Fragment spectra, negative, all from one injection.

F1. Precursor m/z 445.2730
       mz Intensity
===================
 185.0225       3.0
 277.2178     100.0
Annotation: Formula candidates: C23H42O6P- (100% of fragment height). Top candidate: [M-H]- of C23H43O6P. The spectrum may be mixed. Retention 6.9 min. CE 30.

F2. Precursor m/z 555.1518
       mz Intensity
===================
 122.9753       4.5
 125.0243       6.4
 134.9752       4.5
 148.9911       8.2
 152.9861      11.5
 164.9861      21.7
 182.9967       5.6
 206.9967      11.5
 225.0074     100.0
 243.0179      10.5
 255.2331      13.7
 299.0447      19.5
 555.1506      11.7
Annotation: Formula candidates: C20H33N2O12P2- (100% of fragment height). Fragments with one fitting formula: 125.0243 C6H5O3-. The spectrum may be mixed. Retention 6.9 min. CE 30.

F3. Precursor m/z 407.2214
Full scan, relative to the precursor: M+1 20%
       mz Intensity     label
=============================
 152.9954     100.0 C3H6O5P-
 171.0057      29.7 C3H8O6P-
Annotation: Likely the lipid LPA 16:1 (C19H37O7P, [M-H]-). Estimated probability 0.83. Retention 7.0 min. CE 30.

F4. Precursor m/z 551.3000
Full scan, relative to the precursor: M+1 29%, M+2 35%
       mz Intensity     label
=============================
 152.9948      60.4 C3H6O5P-
 276.9438      25.6
 279.2312     100.0
 445.2361      69.6 C22H38O7P-
Annotation: Best ion formula, uncertain: C26H48O10P-. Another ion of the same compound would help confirm this. Estimated probability 0.64. Retention 7.0 min. CE 30.

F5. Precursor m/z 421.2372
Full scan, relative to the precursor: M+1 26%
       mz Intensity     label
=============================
 253.2173     100.0 C16H29O2-
Annotation: C20H38O7P-; most likely C20H39O7P as [M-H]-. No structure assigned. Likely class: Glycerophospholipids. A better scan would help confirm this. Estimated probability 0.90. Retention 7.0 min. CE 30.
Possible structures for C20H39O7P [M-H]- (probability): CCCCCCC=CCCCCCCCC(=O)OCC(O)COP(=O)(O)OC (in silico) (0.16); CCCCCCC=CCCCCCCCC(=O)OC(CO)COP(=O)(O)OC (in silico) (0.03); not listed (0.81)

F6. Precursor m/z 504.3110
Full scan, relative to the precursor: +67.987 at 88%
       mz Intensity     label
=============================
 224.0707       6.4 C14H10NO2-
 278.2183       3.6
 279.2331     100.0 C18H31O2-
Annotation: Best ion formula, uncertain: C25H47NO7P-. Likely class: Glycerophospholipids. Estimated probability 0.83. Retention 7.0 min. CE 30.
Possible structures for C25H48NO7P [M-H]- (probability): CCCCCC=CCC=CCCCCCCCC(=O)OC(CO)COP(=O)(O)OCCN(C)C (0.13); not listed (0.87)

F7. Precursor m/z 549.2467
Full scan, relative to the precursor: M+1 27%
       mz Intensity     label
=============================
 152.9958      28.8
 167.0150       6.2
 245.0431     100.0
 253.2185      59.4
 277.2165      18.2 C18H29O2-
 381.2925      11.9
 481.2614      32.0
Annotation: Likely the lipid LPG 16:1 (C22H43O9P, [M-H+HCOONa]-). Another ion of the same compound would help confirm this. Estimated probability 0.84. Retention 7.0 min. CE 30.

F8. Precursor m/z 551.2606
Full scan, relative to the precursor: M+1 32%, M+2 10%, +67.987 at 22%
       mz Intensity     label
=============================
 152.9945       6.4
 227.0345       3.4
 255.2338     100.0 C16H31O2-
 483.2709      17.2
Annotation: Likely the lipid LPG 16:0 (C22H45O9P, [M-H+HCOONa]-). Another ion of the same compound would help confirm this. Estimated probability 0.75. Retention 7.1 min. CE 30.

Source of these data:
Organism or sample type: Ipomoea batatas
MS platform: Shimadzu LCMS-9030
Extract: 80% methanol
Method: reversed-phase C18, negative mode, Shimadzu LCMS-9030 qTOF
Material: leaves
Strain: Atacama
Sample: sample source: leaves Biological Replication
Dataset: Metabolomic profiles of sweet potato (Ipomoea batatas) cultivars: Insights into biochemical differences
Repository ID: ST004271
